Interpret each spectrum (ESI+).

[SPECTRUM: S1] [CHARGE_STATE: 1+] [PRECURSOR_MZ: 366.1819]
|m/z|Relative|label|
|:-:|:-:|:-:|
|84.081|32|C5H10N+|
|86.097|17|C5H12N+|
|90.977|12||
|120.081|20|C8H10N+|
|120.101|6||
|120.990|5||
|130.087|6|C6H12NO2+|
|135.098|5||
|173.128|9|C8H17N2O2+|
|195.092|20|C13H11N2+|
|205.094|5||
|207.113|10|C11H15N2O2+|
|219.150|6|C13H19N2O+|
|253.153|6||
|273.857|5||
|324.170|9|C19H22N3O2+ (C2H2O lost)|
|350.000|5||
|366.181|100|C21H24N3O3+ precursor|
Result: C21H24N3O3+; most likely C21H23N3O3 as [M+H]+. No structure assigned. This scan alone may not settle the call. Estimated probability 0.79. Observed at 2.7 min.
Possible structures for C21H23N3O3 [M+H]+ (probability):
- CC(=O)NC(CCCCNc1c2ccccc2nc2ccccc12)C(=O)O (in silico) 14%
- other 86%

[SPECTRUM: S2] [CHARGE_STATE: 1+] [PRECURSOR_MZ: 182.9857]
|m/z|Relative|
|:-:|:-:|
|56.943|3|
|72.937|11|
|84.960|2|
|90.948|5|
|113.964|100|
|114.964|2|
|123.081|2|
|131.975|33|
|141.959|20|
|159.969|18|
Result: Reads as inorganic or metal-containing ion. Estimated probability 0.80. Observed at 2.7 min.

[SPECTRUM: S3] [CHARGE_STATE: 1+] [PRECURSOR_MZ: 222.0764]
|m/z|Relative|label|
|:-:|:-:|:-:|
|58.066|5|C3H8N+|
|73.029|3||
|91.889|4||
|113.964|14||
|119.049|3||
|131.975|3||
|137.964|3||
|141.959|12||
|155.975|13||
|156.983|4||
|159.969|7||
|162.055|100|C9H8NO2+ (C2H4O2 lost)|
|163.058|10||
|165.055|3||
|177.957|6||
|190.050|8|C10H8NO3+ (CH4O lost)|
|200.973|5||
|222.076|6|C11H12NO4+ precursor|
Result: C11H12NO4+; most likely C11H11NO4 as [M+H]+. No structure assigned. Estimated probability 0.84. Observed at 2.7 min.

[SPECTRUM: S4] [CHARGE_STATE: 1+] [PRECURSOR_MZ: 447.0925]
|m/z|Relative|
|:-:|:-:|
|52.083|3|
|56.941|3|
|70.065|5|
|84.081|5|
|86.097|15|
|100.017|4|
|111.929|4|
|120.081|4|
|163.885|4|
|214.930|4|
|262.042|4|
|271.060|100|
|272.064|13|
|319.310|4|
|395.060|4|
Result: Losses from the precursor: C6H8O6 to 271.060. Low-mass fragments fit 86.097 C5H12N+, 70.065 C4H8N+. Observed at 2.7 min.

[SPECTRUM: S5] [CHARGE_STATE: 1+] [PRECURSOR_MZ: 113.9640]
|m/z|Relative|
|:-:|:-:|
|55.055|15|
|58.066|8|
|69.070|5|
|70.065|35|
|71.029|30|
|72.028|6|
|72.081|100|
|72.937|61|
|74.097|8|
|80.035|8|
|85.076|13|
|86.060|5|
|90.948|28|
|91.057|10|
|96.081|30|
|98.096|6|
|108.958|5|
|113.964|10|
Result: Unassigned. Observed at 2.7 min.

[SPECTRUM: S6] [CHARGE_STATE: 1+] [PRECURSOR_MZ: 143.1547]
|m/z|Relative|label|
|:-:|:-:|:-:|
|70.065|3||
|72.081|19|C4H10N+ (C4H9N lost)|
|84.960|59||
|85.076|8|C4H9N2+ (C4H10 lost)|
|86.096|3||
|97.008|5||
|98.060|5||
|98.096|4|C6H12N+ (C2H7N lost)|
|100.112|59|C6H14N+ (C2H5N lost)|
|101.116|3||
|102.970|11||
|114.115|100||
|115.119|7||
|120.024|25||
|120.981|6||
|121.966|5||
|122.019|8||
|143.155|14|C8H19N2+ precursor|
Result: C8H19N2+; most likely C8H18N2 as [M+H]+. No structure assigned. Estimated probability 0.74. Observed at 2.7 min.

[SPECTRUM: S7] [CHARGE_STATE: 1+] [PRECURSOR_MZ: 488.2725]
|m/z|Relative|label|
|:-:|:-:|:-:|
|70.065|12|C4H8N+|
|84.045|9|C4H6NO+|
|84.081|10|C5H10N+|
|86.097|100|C5H12N+|
|87.100|8||
|102.055|11|C4H8NO2+|
|120.081|8|C8H10N+|
|132.102|9|C6H14NO2+|
|141.103|9|C7H13N2O+|
|155.118|14|C8H15N2O+|
|197.129|11|C10H17N2O2+|
|200.140|74|C9H18N3O2+|
|201.124|8|C9H17N2O3+|
|211.108|8|C10H15N2O3+|
|228.134|34|C10H18N3O3+|
|243.134|35|C11H19N2O4+|
|249.772|8||
|430.833|8||
Result: C21H38N5O8+; most likely C21H37N5O8 as [M+H]+. No structure assigned. Estimated probability 0.71. Observed at 2.7 min.

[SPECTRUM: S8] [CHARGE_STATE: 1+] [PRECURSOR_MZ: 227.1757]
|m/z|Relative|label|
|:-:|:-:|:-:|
|57.070|8|C4H9+|
|82.907|6||
|90.977|82||
|95.085|7|C7H11+|
|97.101|6|C7H13+|
|100.112|100|C6H14N+|
|101.115|7||
|109.102|6|C8H13+|
|119.086|7|C9H11+|
|123.080|7|C8H11O+|
|123.117|7|C9H15+|
|128.951|6||
|159.849|8||
|163.940|17||
|169.085|10||
|187.031|6||
|209.165|37|C12H21N2O+ (H2O lost)|
|227.175|48|C12H23N2O2+ precursor|
Result: Best ion formula, uncertain: C12H23N2O2+. Estimated probability 0.81. Observed at 2.7 min.
Possible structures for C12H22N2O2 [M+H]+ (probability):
- 1,8-diazacyclotetradecane-2,7-dione, O=C1CCCCC(=O)NCCCCCCN1 23%
- other 77%

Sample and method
Sample origin: Mus musculus
Mass spectrometer: Q Exactive
Study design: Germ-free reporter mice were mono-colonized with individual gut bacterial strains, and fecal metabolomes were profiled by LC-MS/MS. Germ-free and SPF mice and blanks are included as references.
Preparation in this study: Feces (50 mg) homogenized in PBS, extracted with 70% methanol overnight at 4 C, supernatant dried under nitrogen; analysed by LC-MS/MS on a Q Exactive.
Treatment: mono-colonized with Prevotella bivia
Material: feces
Project: Mono-Colonized GF Reporter Mice
Accession: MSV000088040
